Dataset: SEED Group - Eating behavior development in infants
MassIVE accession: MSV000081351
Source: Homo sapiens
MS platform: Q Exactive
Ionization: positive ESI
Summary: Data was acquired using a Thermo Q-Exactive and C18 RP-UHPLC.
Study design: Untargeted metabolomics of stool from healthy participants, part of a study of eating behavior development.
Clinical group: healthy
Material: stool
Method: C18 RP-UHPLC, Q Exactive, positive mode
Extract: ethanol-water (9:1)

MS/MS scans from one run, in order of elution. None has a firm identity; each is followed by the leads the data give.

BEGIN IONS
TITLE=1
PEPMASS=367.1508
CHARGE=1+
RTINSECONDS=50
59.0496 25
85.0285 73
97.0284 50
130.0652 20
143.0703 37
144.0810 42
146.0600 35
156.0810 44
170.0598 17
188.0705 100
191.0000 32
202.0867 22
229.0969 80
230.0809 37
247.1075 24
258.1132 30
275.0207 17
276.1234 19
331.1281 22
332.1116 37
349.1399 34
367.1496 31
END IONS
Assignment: C17H23N2O7+; most likely C17H22N2O7 as [M+H]+. No structure assigned.
Peaks: 367.1496: C17H23N2O7+ (precursor) | 349.1399: C17H21N2O6+ (loss of H2O) | 332.1116: C17H18NO6+ (loss of H2O + NH3) | 331.1281: C17H19N2O5+ (loss of 2 H2O) | 276.1234: C15H18NO4+ (loss of C2H5NO3) | 258.1132: C15H16NO3+ | 247.1075: C13H15N2O3+ | 230.0809: C13H12NO3+ | 229.0969: C13H13N2O2+ | 202.0867: C12H12NO2+ | 188.0705: C11H10NO2+ | 170.0598: C11H8NO+ | 156.0810: C11H10N+ | 146.0600: C9H8NO+ | 144.0810: C10H10N+ | 143.0703: C7H11O3+ | 130.0652: C9H8N+ | 97.0284: C5H5O2+ | 85.0285: C4H5O2+ | 59.0496: C3H7O+
Chance of each structure for C17H22N2O7 [M+H]+: 1-beta-D-Glucopyranosyl-L-tryptophan, NC(Cc1cn(C2OC(CO)C(O)C(O)C2O)c2ccccc12)C(=O)O (0.14) | none of these (0.86)

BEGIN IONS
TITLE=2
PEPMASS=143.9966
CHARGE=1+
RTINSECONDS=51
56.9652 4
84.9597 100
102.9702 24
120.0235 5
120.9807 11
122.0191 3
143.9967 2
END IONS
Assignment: Reads as inorganic or metal-containing ion.

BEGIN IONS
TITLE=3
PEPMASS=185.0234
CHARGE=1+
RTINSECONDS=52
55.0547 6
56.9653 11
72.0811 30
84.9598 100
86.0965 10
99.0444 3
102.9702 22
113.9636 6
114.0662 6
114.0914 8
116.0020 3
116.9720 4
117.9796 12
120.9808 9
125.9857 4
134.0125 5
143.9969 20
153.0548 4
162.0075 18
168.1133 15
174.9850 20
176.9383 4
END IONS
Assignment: Reads as calcium adduct ion (CaC5H9N2O3+). This scan alone may not settle the call.

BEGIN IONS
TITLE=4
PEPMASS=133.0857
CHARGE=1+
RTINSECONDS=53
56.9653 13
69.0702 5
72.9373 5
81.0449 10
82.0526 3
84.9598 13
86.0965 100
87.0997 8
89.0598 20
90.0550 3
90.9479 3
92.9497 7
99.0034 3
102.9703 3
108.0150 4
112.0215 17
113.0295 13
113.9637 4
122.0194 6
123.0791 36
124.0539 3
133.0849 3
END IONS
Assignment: Low-mass fragments fit 89.0598 C4H9O2+, 69.0702 C5H9+.

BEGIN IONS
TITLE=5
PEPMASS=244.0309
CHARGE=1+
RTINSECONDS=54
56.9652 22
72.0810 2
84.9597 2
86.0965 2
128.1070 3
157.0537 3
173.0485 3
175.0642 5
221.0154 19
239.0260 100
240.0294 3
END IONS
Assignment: Reads as calcium adduct ion (CaC8H14NO3S+).

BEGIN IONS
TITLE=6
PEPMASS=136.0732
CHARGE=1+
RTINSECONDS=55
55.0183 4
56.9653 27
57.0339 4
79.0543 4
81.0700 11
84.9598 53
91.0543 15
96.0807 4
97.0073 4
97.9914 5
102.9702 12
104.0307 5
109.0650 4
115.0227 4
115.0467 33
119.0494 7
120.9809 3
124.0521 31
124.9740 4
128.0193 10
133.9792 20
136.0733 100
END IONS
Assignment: The ion is C6H11NNaO+. This ion alone may not settle the call. Much of the strong signal is not assigned to this ion.

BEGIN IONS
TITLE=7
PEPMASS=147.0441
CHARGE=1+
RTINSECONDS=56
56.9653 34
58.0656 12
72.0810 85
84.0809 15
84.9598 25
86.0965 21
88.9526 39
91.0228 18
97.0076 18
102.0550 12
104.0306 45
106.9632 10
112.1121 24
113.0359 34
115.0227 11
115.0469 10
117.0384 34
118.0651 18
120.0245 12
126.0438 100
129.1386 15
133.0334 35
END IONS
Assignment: Low-mass fragments fit 84.0809 C5H10N+, 72.0810 C4H10N+, 58.0656 C3H8N+.

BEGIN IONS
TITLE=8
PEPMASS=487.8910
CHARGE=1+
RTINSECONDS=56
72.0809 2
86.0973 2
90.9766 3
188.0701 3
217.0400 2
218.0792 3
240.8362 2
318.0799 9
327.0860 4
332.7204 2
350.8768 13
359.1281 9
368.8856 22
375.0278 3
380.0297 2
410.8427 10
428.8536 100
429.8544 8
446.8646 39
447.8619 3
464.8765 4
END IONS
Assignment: Reads as inorganic or metal-containing ion.

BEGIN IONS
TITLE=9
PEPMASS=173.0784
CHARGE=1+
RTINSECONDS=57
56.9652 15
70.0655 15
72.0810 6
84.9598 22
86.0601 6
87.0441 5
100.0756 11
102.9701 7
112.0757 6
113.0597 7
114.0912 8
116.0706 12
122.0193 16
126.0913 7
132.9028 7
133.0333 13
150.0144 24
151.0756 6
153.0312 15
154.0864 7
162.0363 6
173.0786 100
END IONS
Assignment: Low-mass fragments fit 116.0706 C5H10NO2+, 100.0756 C5H10NO+, 70.0655 C4H8N+.

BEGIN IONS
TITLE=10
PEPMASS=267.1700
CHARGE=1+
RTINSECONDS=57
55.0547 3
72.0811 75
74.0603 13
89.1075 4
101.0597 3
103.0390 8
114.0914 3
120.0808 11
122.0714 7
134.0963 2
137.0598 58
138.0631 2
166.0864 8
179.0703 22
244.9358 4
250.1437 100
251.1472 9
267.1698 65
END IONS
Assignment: [M+H]+ of C14H22N2O3, probably COc1cc(CCC(=O)NCCCCN)ccc1O. Class: Phenols.
Peaks: 267.1698: C14H23N2O3+ (precursor) | 250.1437: C14H20NO3+ (loss of NH3) | 179.0703: C10H11O3+ (*C(=O)CCc1ccc(O)c(OC)c1) | 166.0864: C9H12NO2+ | 137.0598: C8H9O2+ (*Cc1ccc(O)c(OC)c1) | 120.0808: C8H10N+ | 103.0390: C4H7O3+ | 74.0603: C3H8NO+ | 72.0811: C4H10N+ (*CCCCN)
Chance of each structure for C14H22N2O3 [M+H]+: COc1cc(CCC(=O)NCCCCN)ccc1O (0.75) | none of these (0.25)

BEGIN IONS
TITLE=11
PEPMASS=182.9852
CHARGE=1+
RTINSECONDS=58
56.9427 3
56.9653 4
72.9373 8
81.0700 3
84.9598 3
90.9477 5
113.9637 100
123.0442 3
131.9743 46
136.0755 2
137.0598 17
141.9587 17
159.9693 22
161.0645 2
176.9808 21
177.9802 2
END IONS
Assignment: Reads as inorganic or metal-containing ion.

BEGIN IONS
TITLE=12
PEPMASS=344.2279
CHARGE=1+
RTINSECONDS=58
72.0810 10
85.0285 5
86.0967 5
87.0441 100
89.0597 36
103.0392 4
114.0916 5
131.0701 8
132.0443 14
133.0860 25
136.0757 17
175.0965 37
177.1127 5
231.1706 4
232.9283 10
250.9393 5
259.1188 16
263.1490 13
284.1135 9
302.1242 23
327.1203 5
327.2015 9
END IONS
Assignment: Tentatively heptaethylene glycol, OCCOCCOCCOCCOCCOCCOCCO (C14H30O8, [M+NH4]+). Class: Organooxygen compounds.
Peaks: 327.2015: C14H31O8+ (loss of NH3) | 263.1490: C12H23O6+ (loss of C2H11NO2) | 177.1127: C8H17O4+ | 175.0965: C8H15O4+ | 131.0701: C6H11O3+ | 103.0392: C4H7O3+ | 89.0597: C4H9O2+ | 87.0441: C4H7O2+ | 85.0285: C4H5O2+
Chance of each structure for C14H30O8 [M+NH4]+: heptaethylene glycol, OCCOCCOCCOCCOCCOCCOCCO (0.58) | none of these (0.42)

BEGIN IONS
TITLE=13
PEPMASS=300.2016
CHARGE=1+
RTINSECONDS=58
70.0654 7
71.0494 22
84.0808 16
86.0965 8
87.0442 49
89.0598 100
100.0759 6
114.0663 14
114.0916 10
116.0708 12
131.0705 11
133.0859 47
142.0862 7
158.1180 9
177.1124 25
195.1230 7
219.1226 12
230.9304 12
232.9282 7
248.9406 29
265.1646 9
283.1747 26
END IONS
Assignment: [M+NH4]+ of C12H26O7, probably Hexaethylene glycol, OCCOCCOCCOCCOCCOCCO.
Peaks: 283.1747: C12H27O7+ (loss of NH3) | 265.1646: C12H25O6+ (loss of H2O + NH3) | 219.1226: C10H19O5+ (loss of C2H11NO2) | 195.1230: C8H19O5+ (*OCCOCCOCCOCCO) | 158.1180: C8H16NO2+ | 131.0705: C6H11O3+ | 89.0598: C4H9O2+ (*CCOCCO) | 87.0442: C4H7O2+ | 71.0494: C4H7O+
Chance of each structure for C12H26O7 [M+NH4]+: Hexaethylene glycol, OCCOCCOCCOCCOCCOCCO (0.78) | CCOC(O)COCCOCCOCCOCCO (0.06) | none of these (0.16)

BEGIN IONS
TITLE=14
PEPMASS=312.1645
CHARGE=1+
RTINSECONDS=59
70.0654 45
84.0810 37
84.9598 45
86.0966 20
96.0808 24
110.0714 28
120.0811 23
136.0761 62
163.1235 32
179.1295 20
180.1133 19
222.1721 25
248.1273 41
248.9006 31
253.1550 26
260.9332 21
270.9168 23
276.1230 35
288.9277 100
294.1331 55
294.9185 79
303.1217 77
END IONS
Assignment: Best ion formula, uncertain: C12H26NO8+. This spectrum alone may not be enough to confirm it.

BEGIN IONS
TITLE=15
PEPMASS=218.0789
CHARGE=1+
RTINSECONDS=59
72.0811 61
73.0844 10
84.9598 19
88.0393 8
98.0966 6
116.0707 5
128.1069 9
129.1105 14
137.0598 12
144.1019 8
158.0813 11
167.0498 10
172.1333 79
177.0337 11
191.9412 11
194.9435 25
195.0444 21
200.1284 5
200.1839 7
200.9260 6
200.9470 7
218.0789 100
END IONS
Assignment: The ion is C10H13NNaO3+. This ion alone may not settle the call.
